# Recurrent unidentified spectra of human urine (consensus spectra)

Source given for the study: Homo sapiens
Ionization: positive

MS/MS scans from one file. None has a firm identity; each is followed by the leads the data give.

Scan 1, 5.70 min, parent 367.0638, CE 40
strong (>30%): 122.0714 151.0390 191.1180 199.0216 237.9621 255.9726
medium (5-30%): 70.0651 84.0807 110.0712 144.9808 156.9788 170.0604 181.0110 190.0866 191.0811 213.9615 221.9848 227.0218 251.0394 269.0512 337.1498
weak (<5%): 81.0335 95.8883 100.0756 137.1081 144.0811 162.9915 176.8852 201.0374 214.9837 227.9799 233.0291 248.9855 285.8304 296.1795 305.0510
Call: Low-mass fragments fit 122.0714 C6H8N3+, 110.0712 C5H8N3+, 84.0807 C5H10N+, 70.0651 C4H8N+. Formula candidates: C8H17N4NaO9P+ (80% of fragment height). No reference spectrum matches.

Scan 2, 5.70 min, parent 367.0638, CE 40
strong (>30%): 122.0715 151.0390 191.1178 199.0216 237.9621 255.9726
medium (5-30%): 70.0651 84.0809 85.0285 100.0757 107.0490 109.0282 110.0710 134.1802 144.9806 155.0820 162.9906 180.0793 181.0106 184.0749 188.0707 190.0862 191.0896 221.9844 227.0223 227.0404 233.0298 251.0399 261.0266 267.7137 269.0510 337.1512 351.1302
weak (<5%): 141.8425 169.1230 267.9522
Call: Low-mass fragments fit 155.0820 C7H11N2O2+, 122.0715 C6H8N3+, 110.0710 C5H8N3+, 109.0282 C6H5O2+, 107.0490 C7H7O+, 100.0757 C5H10NO+, 85.0285 C4H5O2+, 84.0809 C5H10N+, 70.0651 C4H8N+. No confident formula. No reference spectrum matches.

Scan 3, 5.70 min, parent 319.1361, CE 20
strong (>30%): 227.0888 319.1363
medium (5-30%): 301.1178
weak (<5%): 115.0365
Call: Formula candidates: C18H23O3S+ (54% of fragment height). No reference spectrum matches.

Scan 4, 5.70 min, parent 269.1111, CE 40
strong (>30%): 70.0653 [C4H8N+] 156.0270 [C4H7NNaO4+] 164.0708 [C9H10NO2+]
medium (5-30%): 56.9648 61.0397 71.0492 [C4H7O+] 81.0336 [C5H5O+] 81.0699 [C6H9+] 84.0808 [C5H10N+] 91.0543 [C7H7+] 95.0855 [C7H11+] 100.0757 [C5H10NO+] 108.0807 [C7H10N+] 110.0713 112.0392 [C5H6NO2+] 114.0664 130.0977 134.0967 [C9H12N+] 138.0913 [C8H12NO+] 143.0855 149.0056 155.0271 163.0388 [C9H7O3+] 164.0426 166.0861 [C9H12NO2+] 171.0803 178.0176 180.0331 181.0431 189.0546 190.0580 196.0283 198.0437 199.0262 208.0287 209.1319
Call: C10H18N2NaO5+; most likely C10H18N2O5 as [M+Na]+. No structure assigned. This scan alone may not settle the call. (p = 0.92)

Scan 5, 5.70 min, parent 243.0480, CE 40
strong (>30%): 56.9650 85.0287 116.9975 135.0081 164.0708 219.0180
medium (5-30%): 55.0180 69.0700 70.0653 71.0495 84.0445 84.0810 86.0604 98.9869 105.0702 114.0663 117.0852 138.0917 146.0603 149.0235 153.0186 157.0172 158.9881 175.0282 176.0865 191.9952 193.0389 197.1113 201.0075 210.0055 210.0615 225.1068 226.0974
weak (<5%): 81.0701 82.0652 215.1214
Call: Low-mass fragments fit 105.0702 C8H9+, 85.0287 C4H5O2+, 84.0445 C4H6NO+, 71.0495 C4H7O+, 55.0180 C3H3O+. No confident formula. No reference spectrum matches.

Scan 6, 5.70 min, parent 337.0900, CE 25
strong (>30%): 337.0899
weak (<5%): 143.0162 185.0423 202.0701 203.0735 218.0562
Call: C14H18NaO8+; most likely C14H18O8 as [M+Na]+. No structure assigned.

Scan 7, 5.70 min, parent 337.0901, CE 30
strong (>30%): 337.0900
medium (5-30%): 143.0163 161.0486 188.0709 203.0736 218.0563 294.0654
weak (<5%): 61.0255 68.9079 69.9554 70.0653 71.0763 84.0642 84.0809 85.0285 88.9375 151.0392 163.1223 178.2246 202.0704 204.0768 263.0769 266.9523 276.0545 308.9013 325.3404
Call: Low-mass fragments fit 85.0285 C4H5O2+, 84.0809 C5H10N+, 70.0653 C4H8N+. No confident formula. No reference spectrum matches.

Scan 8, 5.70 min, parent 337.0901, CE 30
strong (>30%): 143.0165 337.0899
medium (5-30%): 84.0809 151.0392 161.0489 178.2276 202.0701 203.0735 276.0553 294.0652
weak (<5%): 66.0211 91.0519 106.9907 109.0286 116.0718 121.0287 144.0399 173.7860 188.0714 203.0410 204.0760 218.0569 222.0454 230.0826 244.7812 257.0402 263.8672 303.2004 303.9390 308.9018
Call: Low-mass fragments fit 109.0286 C6H5O2+, 84.0809 C5H10N+. No confident formula. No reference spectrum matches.

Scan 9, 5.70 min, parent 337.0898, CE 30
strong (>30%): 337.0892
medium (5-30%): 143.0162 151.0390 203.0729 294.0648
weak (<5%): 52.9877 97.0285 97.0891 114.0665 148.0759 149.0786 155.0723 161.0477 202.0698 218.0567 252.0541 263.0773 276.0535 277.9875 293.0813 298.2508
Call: Ion formula C14H18NaO8+; adduct and structure open. This scan alone may not settle the call.

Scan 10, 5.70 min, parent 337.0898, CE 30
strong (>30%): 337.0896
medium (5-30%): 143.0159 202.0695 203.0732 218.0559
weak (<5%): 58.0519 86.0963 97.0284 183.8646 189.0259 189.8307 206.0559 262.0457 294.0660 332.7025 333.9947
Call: Low-mass fragments fit 97.0284 C5H5O2+, 86.0963 C5H12N+. No confident formula. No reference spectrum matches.

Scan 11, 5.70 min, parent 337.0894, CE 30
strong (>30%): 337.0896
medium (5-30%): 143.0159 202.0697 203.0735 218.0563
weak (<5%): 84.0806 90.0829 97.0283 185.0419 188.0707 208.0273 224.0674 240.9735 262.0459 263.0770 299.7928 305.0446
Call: Low-mass fragments fit 97.0283 C5H5O2+, 84.0806 C5H10N+. No confident formula. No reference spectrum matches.

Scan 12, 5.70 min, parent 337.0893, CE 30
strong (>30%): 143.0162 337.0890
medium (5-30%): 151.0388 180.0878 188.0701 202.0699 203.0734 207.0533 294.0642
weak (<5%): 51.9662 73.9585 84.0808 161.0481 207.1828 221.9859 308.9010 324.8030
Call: Low-mass fragments fit 151.0388 C8H7O3+, 84.0808 C5H10N+. No confident formula. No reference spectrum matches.

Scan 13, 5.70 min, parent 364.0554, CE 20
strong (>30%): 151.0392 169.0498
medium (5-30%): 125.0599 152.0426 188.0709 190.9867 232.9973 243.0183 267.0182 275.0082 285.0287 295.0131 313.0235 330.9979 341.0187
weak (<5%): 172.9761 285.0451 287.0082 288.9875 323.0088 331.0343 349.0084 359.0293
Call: Likely calcium adduct ion: CaC11H18NO10+. (p = 0.53)

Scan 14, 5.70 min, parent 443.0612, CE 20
strong (>30%): 187.0026 214.9975 233.0082 275.0187 [C13H7O7+]
medium (5-30%): 205.0132 247.0237 [C12H7O6+] 267.0296 267.1203 285.0410 293.0294 [C13H9O8+] 321.9900 323.0075 341.0181 383.0289 402.0015
weak (<5%): 151.0390 159.0077 219.0289 [C11H7O5+] 251.0189 339.9999 401.0396
Call: Tentative composition C21H15O11+. (p = 0.88)

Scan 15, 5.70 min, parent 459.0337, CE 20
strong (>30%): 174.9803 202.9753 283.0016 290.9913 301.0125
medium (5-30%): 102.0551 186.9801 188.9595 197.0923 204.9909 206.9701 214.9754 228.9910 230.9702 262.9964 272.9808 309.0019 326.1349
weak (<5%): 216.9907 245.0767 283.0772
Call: Losses from the precursor: C6H8O6 to 283.0016. Low-mass fragments fit 102.0551 C4H8NO2+. No confident formula. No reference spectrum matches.
